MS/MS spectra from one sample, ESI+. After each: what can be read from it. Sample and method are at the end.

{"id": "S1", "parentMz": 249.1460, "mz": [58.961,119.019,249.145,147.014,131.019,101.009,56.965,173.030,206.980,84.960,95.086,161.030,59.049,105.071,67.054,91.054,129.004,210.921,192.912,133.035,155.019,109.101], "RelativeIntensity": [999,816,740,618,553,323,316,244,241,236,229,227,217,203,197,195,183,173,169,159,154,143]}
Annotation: The ion is C13H22NaO3+. Another ion of the same compound would help confirm this. The spectrum may be mixed. tR 507 s. Collision energy 60.

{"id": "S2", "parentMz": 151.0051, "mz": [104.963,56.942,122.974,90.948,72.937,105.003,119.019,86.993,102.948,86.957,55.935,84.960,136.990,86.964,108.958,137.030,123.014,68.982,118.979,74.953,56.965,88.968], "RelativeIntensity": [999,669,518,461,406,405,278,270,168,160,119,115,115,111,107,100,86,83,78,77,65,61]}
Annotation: Likely inorganic or metal-containing ion. (p = 0.80). tR 508 s. Collision energy 60.

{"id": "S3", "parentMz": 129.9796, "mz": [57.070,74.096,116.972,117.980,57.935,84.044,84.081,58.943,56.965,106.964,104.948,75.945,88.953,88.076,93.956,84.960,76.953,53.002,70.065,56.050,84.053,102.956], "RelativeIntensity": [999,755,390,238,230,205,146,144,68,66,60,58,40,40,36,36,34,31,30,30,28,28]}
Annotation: Formula: undetermined. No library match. The spectrum may be mixed. tR 509 s. Collision energy 60.

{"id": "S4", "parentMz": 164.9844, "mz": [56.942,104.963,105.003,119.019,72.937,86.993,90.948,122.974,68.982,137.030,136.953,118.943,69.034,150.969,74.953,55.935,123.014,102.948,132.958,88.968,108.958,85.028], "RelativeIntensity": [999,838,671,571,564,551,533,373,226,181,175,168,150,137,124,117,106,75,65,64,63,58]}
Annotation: Likely inorganic or metal-containing ion. (p = 0.80). tR 509 s. Collision energy 60.

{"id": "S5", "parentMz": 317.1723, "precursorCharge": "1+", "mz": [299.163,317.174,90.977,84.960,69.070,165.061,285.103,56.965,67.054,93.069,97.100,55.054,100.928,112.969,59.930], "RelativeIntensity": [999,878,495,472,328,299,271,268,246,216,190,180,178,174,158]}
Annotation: Neutral losses: H2O to 299.163. By mass alone: 69.070 C5H9+, 67.054 C5H7+, 55.054 C4H7+. Formula: undetermined. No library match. tR 510 s. Collision energy 60.

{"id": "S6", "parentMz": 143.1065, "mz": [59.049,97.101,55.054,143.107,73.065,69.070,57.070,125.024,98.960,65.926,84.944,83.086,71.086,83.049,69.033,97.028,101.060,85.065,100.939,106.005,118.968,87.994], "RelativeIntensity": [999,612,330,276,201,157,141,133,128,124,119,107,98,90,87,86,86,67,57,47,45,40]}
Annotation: C8H15O2+; most likely C8H14O2 as [M+H]+. No structure assigned. (p = 0.72) The spectrum may be mixed. tR 511 s. Collision energy 60.
Fragment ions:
  143.107 precursor
  101.060 C5H9O2+ (loss of C3H6)
  97.101 C7H13+ (loss of CH2O2)
  85.065 C5H9O+ (loss of C3H6O)
  83.086 C6H11+ (loss of C2H4O2)
  83.049 C5H7O+ (loss of C3H8O)
  73.065 C4H9O+ (loss of C4H6O)
  71.086 C5H11+ (loss of C3H4O2)
  69.070 C5H9+ (loss of C3H6O2)
  69.033 C4H5O+ (loss of C4H10O)
  59.049 C3H7O+ (loss of C5H8O)
  57.070 C4H9+ (loss of C4H6O2)
  55.054 C4H7+ (loss of C4H8O2)

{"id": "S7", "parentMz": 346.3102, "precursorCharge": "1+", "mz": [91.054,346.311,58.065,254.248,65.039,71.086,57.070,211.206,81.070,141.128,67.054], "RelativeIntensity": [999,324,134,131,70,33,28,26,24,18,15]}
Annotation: [M]+ of C23H40NO; a weak lead is CC(=O)CCCCCCCCCCCC[N+](C)(C)Cc1ccccc1 or something close to it. (p = 0.62). tR 512 s. Collision energy 60.
Ranked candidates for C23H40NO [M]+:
  CC(=O)CCCCCCCCCCCC[N+](C)(C)Cc1ccccc1 (62%)
  something else (38%)
Fragment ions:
  346.311 precursor
  254.248 C16H32NO+ (loss of C7H8)
  91.054 C7H7+
  65.039 C5H5+
  58.065 C3H8N+

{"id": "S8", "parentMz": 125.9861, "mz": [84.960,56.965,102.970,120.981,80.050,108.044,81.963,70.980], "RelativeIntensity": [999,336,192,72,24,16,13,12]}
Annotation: Reads as calcium adduct ion (CaC3H4NO2+). (p = 0.65). tR 513 s. Collision energy 60.

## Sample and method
Source: Cormus domestica
Mass spectrometer: Thermo Q Exactive Orbitrap
Study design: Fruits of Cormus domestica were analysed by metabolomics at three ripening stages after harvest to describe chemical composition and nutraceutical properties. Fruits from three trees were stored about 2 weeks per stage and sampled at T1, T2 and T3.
Sample: material: fruit; method: positive mode, data-dependent top5 MS2; extract: ethanol:water 4:1; time: T1 (harvest ripening stage 1); chromatography: Reversed phase; ACQUITY UPLC BEH C18 (100 x 2.1mm,1.7um)
Study: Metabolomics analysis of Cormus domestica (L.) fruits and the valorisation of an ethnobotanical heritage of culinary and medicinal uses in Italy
